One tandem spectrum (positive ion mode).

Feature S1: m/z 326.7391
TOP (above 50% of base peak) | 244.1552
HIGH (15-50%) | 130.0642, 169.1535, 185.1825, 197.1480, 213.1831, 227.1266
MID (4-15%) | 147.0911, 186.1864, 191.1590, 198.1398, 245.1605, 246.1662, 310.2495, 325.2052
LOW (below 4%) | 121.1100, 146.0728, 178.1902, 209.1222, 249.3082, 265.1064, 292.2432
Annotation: No confident match or formula. Observed at 178 s.

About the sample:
MS platform: maXis
Run type: blank
Method: maXis Q-TOF, C18, positive ESI
Study: 3DAtta texana fungus garden
Accession: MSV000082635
